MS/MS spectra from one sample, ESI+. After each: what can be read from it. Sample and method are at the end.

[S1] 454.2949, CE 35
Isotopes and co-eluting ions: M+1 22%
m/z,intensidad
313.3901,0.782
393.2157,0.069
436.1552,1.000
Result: Best ion formula, uncertain: C21H45NO7P+. This scan alone may not settle the call. Much of the strong signal is not assigned to this ion. RT = 2390 s

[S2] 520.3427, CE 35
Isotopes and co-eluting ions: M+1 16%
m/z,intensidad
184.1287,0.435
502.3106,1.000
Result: Best ion formula, uncertain: C26H51NO7P+. This scan alone may not settle the call. Much of the strong signal is not assigned to this ion. RT = 2391 s

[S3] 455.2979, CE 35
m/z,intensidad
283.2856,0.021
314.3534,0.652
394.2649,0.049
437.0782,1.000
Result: Best ion formula, uncertain: C21H45NO7P+. The selected precursor is its M+1 isotope peak. RT = 2391 s

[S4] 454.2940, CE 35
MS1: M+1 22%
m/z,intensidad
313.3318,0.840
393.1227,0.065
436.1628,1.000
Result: Best ion formula, uncertain: C21H45NO7P+. This scan alone may not settle the call. Much of the strong signal is not assigned to this ion. RT = 2392 s

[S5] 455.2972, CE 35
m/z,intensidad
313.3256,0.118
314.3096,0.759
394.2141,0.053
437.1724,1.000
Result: Best ion formula, uncertain: C21H45NO7P+. The selected precursor is its M+1 isotope peak. RT = 2392 s

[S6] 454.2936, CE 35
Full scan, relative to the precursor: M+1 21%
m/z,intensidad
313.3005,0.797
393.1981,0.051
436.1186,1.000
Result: Best ion formula, uncertain: C21H45NO7P+. This scan alone may not settle the call. Much of the strong signal is not assigned to this ion. RT = 2393 s

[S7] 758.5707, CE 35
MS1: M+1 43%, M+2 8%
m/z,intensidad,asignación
234.2145,0.091,
253.2483,0.043,
478.2603,0.520,C22H41NO8P+
496.4016,1.000,C29H54NO5+
501.5369,0.193,C36H69+
502.3511,0.140,C23H53NO8P+
520.1021,0.178,
575.4977,0.315,
595.5172,0.081,
660.5544,0.132,
668.3154,0.178,
684.6290,0.109,
739.6444,0.273,
Result: Tentatively the lipid PC 34:2 (C42H80NO8P, [M+H]+). (p = 0.61). RT = 2394 s

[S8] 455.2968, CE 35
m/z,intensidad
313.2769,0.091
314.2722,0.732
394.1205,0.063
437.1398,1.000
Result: Best ion formula, uncertain: C21H45NO7P+. The selected precursor is its M+1 isotope peak. RT = 2394 s

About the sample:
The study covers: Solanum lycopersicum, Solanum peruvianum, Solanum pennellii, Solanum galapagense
Instrument: LTQ-FT (Thermo Fisher Scientific)
Sample metadata: cultivar: LA1589; tissue: fruit; organism: Solanum pimpinellifolium
Study: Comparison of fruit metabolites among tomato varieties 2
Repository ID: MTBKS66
